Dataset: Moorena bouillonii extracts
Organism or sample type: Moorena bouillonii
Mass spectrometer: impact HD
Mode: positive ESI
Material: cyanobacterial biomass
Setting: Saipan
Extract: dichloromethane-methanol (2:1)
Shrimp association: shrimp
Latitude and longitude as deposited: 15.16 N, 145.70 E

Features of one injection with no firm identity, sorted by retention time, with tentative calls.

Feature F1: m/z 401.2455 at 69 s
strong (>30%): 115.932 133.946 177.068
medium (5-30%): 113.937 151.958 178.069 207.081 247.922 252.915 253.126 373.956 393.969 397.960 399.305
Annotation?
Best ion formula, uncertain: C23H33N2O4+. A better scan would help confirm this. Much of the strong signal is not assigned to this ion.

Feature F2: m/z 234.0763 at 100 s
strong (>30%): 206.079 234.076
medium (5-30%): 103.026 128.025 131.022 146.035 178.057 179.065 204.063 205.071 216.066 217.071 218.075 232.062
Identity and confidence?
Best ion formula, uncertain: C12H12NO4+. The call may need more than this one scan.

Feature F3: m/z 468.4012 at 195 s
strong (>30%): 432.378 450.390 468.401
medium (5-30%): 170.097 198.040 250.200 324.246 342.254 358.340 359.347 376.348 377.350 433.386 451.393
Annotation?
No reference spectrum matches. No confident formula. Mass differences fit H2O to 450.390, 2 H2O to 432.378. By mass alone: 170.097 C12H12N+.

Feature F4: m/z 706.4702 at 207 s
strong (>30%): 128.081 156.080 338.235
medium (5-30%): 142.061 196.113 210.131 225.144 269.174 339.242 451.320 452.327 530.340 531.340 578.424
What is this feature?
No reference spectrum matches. No confident formula. By mass alone: 142.061 C5H8N3O2+, 128.081 C5H10N3O+.

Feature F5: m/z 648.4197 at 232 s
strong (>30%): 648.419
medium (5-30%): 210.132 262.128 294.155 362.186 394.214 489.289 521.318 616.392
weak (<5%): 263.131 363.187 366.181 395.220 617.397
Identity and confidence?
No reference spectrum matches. No confident formula. Mass differences fit CH4O to 616.392.

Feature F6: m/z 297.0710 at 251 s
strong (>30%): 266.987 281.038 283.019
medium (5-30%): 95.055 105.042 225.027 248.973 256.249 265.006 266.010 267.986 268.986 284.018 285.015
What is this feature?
Reads as metal adduct ion. Confidence 0.70.

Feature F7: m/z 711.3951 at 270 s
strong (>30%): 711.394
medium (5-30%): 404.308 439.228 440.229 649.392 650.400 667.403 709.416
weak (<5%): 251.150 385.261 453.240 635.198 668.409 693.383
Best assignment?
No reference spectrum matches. No confident formula. Mass differences fit H2O to 693.383, CO2 to 667.403.

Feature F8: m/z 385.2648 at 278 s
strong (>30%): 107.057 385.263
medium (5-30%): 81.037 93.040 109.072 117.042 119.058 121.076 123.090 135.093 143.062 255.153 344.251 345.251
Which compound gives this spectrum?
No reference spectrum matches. No confident formula. By mass alone: 121.076 C7H9N2+.

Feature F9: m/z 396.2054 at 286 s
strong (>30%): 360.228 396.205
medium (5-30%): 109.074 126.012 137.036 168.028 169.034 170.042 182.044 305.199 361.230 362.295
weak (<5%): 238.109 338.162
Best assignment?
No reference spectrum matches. No confident formula. Mass differences fit HCl to 360.228.

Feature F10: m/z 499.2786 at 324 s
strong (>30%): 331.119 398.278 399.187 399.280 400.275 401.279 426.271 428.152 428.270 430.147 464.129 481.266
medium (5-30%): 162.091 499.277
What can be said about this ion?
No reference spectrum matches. No confident formula. Mass differences fit H2O to 481.266.

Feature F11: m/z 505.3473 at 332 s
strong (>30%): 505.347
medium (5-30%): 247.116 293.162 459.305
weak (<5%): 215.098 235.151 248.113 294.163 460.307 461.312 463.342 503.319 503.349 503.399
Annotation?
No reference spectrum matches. No confident formula. Mass differences fit C2H6O to 459.305.

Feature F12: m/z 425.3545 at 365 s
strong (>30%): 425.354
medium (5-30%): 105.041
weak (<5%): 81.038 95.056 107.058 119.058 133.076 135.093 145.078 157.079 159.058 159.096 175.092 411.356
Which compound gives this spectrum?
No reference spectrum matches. No confident formula. By mass alone: 133.076 C8H9N2+.

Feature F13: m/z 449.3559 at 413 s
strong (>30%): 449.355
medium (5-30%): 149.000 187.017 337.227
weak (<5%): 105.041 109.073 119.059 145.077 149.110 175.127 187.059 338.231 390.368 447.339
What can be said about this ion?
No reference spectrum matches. No confident formula.

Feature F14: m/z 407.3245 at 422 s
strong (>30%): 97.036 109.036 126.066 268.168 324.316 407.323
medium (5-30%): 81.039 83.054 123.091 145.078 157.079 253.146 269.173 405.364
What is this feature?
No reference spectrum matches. No confident formula. By mass alone: 126.066 C5H8N3O+.

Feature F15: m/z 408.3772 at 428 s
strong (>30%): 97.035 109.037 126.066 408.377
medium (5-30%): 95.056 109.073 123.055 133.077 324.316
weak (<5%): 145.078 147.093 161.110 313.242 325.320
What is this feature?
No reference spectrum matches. No confident formula. By mass alone: 126.066 C5H8N3O+.

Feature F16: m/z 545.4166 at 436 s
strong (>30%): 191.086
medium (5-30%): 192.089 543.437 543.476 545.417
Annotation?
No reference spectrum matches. Tentative formulas, best first: C29H57N2O7+ 0.16.

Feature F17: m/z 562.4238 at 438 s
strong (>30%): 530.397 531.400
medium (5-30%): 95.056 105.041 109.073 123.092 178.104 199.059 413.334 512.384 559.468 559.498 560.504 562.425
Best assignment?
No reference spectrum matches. No confident formula. Mass differences fit CH4O to 530.397. By mass alone: 123.092 C7H11N2+.

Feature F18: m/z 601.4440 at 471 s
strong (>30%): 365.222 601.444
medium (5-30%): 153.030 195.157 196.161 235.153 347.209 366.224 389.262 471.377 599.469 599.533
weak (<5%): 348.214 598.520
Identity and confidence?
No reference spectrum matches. No confident formula. By mass alone: 153.030 C6H5N2O3+.

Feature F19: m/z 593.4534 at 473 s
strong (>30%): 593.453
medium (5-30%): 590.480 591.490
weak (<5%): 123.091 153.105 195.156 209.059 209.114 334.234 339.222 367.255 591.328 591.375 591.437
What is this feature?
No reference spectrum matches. No confident formula.
